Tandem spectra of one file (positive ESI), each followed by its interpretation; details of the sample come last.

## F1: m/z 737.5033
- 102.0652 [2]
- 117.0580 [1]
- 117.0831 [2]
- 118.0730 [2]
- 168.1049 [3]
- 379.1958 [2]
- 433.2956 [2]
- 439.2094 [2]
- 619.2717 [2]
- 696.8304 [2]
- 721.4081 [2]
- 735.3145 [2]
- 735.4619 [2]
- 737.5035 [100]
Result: Composition C36H74NaO13+; not identified further. This ion alone may not settle the call. RT 338 s.

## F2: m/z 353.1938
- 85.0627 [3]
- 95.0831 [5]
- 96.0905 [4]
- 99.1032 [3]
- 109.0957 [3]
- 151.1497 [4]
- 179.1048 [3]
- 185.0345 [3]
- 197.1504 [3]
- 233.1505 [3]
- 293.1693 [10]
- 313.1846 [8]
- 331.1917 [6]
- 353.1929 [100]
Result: Best ion formula, uncertain: C17H30NaO6+. A better scan would help confirm this. RT 339 s.

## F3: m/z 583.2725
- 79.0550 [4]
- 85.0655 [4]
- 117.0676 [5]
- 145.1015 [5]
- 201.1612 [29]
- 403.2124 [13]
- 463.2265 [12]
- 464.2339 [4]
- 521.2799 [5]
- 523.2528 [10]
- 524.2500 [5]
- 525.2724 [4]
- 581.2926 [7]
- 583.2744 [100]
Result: Best ion formula, uncertain: C29H43O12+. RT 339 s.
Annotated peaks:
- 79.0550: C6H7+
- 85.0655: C5H9O+
- 117.0676: C9H9+
- 145.1015: C11H13+
- 201.1612: C15H21+
- 463.2265: C25H35O8+ (C4H8O4 lost)
- 523.2528: C27H39O10+ (C2H4O2 lost)
- 583.2744: C29H43O12+ (precursor)

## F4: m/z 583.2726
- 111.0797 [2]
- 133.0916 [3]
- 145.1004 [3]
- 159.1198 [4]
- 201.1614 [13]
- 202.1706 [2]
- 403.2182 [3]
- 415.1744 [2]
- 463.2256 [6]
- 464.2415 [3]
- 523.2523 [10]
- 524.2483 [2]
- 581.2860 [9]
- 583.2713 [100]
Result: Best ion formula, uncertain: C27H44NaO12+. A better scan would help confirm this. RT 340 s.
Annotated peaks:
- 111.0797: C7H11O+
- 145.1004: C11H13+
- 415.1744: C16H31O12+ (C11H13Na lost)
- 583.2713: C27H44NaO12+ (precursor)

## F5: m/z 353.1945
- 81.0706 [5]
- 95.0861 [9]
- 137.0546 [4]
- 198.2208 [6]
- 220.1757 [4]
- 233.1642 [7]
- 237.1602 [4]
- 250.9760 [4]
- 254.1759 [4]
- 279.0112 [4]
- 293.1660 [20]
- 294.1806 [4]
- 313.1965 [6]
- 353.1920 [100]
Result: Best ion formula, uncertain: C17H30NaO6+. A better scan would help confirm this. RT 341 s.

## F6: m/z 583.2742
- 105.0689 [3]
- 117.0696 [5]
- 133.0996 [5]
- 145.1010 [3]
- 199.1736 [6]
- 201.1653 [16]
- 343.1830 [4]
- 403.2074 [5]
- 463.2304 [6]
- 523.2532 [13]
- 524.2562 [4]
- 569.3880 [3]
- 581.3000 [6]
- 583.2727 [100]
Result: Best ion formula, uncertain: C27H44NaO12+. A better scan would help confirm this. RT 341 s.
Annotated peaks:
- 105.0689: C8H9+
- 117.0696: C9H9+
- 145.1010: C11H13+
- 343.1830: C19H28NaO4+
- 403.2074: C21H32NaO6+ (C6H12O6 lost)
- 583.2727: C27H44NaO12+ (precursor)

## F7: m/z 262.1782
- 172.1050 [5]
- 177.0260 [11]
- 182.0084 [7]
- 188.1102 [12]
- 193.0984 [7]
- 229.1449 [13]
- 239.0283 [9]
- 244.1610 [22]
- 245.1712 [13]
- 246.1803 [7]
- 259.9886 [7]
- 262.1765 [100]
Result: Best ion formula, uncertain: C16H24NO2+. RT 341 s.

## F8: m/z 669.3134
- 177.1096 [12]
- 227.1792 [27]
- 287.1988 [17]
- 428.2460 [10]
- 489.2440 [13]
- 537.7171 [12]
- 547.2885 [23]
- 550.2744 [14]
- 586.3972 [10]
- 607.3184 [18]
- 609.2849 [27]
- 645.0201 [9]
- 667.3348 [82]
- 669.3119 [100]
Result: Best ion formula, uncertain: C31H50NaO14+. A better scan would help confirm this. RT 342 s.
Annotated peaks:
- 227.1792: C17H23+
- 489.2440: C25H38NaO8+ (C6H12O6 lost)
- 609.2849: C29H46NaO12+ (C2H4O2 lost)
- 669.3119: C31H50NaO14+ (precursor)

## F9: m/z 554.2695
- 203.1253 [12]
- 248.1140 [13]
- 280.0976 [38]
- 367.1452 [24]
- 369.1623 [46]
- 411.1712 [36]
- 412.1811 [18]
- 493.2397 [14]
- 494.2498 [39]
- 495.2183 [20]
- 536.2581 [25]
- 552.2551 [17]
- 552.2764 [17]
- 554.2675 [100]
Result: Mass differences fit H2O to 536.2581, C2H4O2 to 494.2498. Formula candidates: C26H40N3O10+ (score 0.21, explains 91%). RT 343 s.

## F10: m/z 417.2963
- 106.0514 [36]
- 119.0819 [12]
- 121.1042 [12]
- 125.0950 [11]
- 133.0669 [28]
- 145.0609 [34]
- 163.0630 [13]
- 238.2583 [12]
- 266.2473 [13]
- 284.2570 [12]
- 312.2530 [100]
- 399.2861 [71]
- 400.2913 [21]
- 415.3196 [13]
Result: Likely formula C21H40N2O6 ([M+H]+, ion C21H41N2O6+). A better scan would help confirm this. RT 345 s.
Annotated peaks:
- 119.0819: C4H11N2O2+
- 125.0950: C8H13O+
- 145.0609: C5H9N2O3+
- 266.2473: C17H32NO+ (C4H9NO5 lost)
- 284.2570: C17H34NO2+ (C4H7NO4 lost)
- 312.2530: C18H34NO3+ (C3H7NO3 lost)
- 399.2861: C21H39N2O5+ (H2O lost)
Candidates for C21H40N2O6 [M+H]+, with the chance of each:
- CCCCCCCCCCCCCC(O)CC(=O)NCC(=O)NC(CO)C(=O)O (in silico): 0.13
- CC(C)CCCCCCCCCCC(O)CC(=O)NCC(=O)NC(CO)C(=O)O (in silico): 0.03
- none of these: 0.84

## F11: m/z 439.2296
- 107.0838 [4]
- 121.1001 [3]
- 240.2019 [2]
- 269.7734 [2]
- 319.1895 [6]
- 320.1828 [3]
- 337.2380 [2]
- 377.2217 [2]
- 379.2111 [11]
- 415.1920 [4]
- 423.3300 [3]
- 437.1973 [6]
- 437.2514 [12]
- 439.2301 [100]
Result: Best ion formula, uncertain: C21H36NaO8+. A better scan would help confirm this. RT 346 s.

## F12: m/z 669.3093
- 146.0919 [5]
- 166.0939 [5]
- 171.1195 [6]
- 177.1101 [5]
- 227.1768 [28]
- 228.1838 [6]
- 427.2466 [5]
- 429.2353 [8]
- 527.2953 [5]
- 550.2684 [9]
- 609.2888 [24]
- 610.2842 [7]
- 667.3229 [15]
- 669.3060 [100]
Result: Best ion formula, uncertain: C31H50NaO14+. A better scan would help confirm this. RT 348 s.
Annotated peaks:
- 427.2466: C24H36NaO5+
- 527.2953: C29H44NaO7+ (C2H6O7 lost)
- 669.3060: C31H50NaO14+ (precursor)

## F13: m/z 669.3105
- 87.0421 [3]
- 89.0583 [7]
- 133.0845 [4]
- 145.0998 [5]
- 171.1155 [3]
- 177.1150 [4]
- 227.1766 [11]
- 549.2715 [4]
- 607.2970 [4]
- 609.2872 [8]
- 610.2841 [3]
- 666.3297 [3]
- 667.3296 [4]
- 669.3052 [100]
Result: Best ion formula, uncertain: C31H50NaO14+. A better scan would help confirm this. RT 349 s.
Annotated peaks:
- 87.0421: C4H7O2+
- 89.0583: C4H9O2+
- 133.0845: C6H13O3+
- 145.0998: C11H13+
- 171.1155: C13H15+
- 549.2715: C29H41O10+ (C2H9NaO4 lost)
- 607.2970: C28H47O14+ (C3H3Na lost)
- 669.3052: C31H50NaO14+ (precursor)

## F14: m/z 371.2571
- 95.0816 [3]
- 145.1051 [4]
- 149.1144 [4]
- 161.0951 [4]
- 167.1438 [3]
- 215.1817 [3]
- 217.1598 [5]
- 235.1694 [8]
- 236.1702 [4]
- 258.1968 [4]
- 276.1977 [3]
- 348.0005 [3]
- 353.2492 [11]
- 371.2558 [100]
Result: Best ion formula, uncertain: C24H35O3+. RT 353 s.

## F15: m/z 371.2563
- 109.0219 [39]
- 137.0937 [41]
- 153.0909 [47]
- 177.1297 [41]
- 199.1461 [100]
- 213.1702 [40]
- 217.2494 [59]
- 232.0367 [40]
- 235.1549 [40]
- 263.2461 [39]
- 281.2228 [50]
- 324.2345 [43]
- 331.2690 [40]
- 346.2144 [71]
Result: Unassigned. RT 355 s.

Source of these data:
Source: Homo sapiens
Acquired on: maXis impact HD
Preparation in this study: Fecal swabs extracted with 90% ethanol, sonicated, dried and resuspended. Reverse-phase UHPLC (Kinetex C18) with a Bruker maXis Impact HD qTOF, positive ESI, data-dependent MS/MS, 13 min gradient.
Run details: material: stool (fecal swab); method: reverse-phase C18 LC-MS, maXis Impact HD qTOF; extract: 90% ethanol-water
Title: American Gut Phase 1 - Metabolomics
MassIVE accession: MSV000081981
